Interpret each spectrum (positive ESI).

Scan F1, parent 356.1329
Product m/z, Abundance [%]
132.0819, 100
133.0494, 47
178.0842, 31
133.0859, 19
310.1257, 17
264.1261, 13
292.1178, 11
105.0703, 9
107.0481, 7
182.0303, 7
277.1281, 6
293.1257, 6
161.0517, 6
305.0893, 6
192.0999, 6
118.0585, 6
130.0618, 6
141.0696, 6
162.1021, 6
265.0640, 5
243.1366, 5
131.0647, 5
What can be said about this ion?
Neutral losses: CH2O2 + H2O to 292.1178. Low-mass fragments fit 132.0819 C9H10N+, 105.0703 C8H9+. tR 1.1 min.

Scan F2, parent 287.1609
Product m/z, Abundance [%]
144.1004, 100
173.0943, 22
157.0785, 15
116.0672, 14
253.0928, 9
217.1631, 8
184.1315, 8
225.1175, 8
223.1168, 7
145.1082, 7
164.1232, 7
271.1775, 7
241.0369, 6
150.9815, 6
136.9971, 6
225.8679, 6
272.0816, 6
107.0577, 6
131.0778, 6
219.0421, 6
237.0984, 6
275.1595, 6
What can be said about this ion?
Ion formula probably C13H23N2O5+. A better scan would help confirm this. Some main peaks are unassigned, so the spectrum may be mixed. tR 1.2 min.

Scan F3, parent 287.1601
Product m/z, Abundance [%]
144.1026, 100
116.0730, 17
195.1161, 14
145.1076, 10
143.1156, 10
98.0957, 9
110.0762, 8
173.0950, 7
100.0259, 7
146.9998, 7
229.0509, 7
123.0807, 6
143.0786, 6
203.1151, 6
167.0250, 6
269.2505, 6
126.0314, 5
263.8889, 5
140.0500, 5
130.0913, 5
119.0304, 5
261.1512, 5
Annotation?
Ion C13H23N2O5+, likely [M+H]+ of C13H22N2O5; structure open. tR 1.2 min.
Peak formulas, by exact mass: 98.0957 C6H12N+ (C7H11NO5 lost); 123.0807 C8H11O+ (C5H12N2O4 lost); 140.0500 C10H6N+ (C3H17NO5 lost); 144.1026 C7H14NO2+ (C6H9NO3 lost)

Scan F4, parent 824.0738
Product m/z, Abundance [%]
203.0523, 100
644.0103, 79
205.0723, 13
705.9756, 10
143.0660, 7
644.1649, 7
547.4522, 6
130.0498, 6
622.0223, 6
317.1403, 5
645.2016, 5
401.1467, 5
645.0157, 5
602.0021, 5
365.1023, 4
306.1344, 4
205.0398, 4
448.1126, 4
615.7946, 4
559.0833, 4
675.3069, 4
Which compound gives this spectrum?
Neutral losses: C6H12O6 to 644.0103. Low-mass fragments fit 130.0498 C5H8NO3+. tR 1.3 min.

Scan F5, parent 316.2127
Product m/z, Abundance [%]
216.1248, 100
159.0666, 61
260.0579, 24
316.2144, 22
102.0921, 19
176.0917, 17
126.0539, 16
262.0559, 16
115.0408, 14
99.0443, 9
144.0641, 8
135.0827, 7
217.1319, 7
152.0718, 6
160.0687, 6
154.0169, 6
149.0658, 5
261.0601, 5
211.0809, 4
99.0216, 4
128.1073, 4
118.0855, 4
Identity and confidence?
Tentatively COC(=O)CCC(=O)OCCN1C(C)(C)CC(O)CC1(C)C (C16H29NO5, [M+H]+). tR 1.5 min.
Chance of each structure for C16H29NO5 [M+H]+: COC(=O)CCC(=O)OCCN1C(C)(C)CC(O)CC1(C)C: 59%; not listed: 41%
Peak formulas, by exact mass: 99.0443 C5H7O2+; 102.0921 C5H12NO+; 128.1073 C7H14NO+ (C9H16O4 lost); 152.0718 C8H10NO2+ (C8H20O3 lost); 159.0666 C7H11O4+ (C9H19NO lost); 176.0917 C7H14NO4+ (C9H16O lost); 216.1248 C10H18NO4+ (C6H12O lost); 316.2144 C16H30NO5+ precursor

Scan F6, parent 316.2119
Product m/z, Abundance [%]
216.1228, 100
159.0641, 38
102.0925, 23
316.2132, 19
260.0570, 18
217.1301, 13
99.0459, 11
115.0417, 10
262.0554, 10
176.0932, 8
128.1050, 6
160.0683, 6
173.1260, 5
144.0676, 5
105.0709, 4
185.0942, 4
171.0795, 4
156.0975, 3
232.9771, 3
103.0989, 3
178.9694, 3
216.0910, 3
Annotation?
Ion C16H30NO5+, likely [M+H]+ of C16H29NO5; structure open. A better scan would help confirm this. tR 1.6 min.
Chance of each structure for C16H29NO5 [M+H]+: COC(=O)CCC(=O)OCCN1C(C)(C)CC(O)CC1(C)C: 15%; C=C(CC(=O)OC)OOCCN1C(C)(C)CC(O)CC1(C)C: 7%; not listed: 78%
Peak formulas, by exact mass: 102.0925 C5H12NO+; 176.0932 C7H14NO4+ (C9H16O lost); 216.1228 C10H18NO4+ (C6H12O lost); 316.2132 C16H30NO5+ precursor

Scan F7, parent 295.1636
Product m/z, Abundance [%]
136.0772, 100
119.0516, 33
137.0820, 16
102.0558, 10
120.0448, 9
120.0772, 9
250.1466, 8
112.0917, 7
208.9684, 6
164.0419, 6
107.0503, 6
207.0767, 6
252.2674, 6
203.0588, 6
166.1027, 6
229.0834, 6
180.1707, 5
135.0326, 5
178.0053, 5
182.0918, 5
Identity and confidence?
Ion C15H23N2O4+, likely [M+H]+ of C15H22N2O4; structure open. Class: Carboxylic acids and derivatives. tR 2.0 min.
Peak formulas, by exact mass: 102.0558 C4H8NO2+ (C11H15NO2 lost); 107.0503 C7H7O+ (C8H16N2O3 lost); 120.0448 C7H6NO+ (C8H17NO3 lost); 136.0772 C8H10NO+ (C7H13NO3 lost); 207.0767 C10H11N2O3+ (C5H12O lost)

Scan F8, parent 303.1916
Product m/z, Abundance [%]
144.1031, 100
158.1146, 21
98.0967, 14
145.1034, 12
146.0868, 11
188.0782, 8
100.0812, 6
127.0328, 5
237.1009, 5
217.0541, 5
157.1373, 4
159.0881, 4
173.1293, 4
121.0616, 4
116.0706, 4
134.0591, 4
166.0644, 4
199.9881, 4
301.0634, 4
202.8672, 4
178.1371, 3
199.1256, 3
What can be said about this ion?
Ion C14H27N2O5+, likely [M+H]+ of C14H26N2O5; structure open. A better scan would help confirm this. tR 2.2 min.
Peak formulas, by exact mass: 98.0967 C6H12N+; 144.1031 C7H14NO2+ (C7H13NO3 lost); 173.1293 C8H17N2O2+ (C6H10O3 lost)

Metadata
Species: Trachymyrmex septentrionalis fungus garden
Acquired on: maXis
Material: fungus garden
Method: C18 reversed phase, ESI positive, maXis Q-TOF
Extract: dichloromethane:methanol 2:1
Dataset: 3D Trachymyrmex septentrionalis fungus garden deconstruction
MassIVE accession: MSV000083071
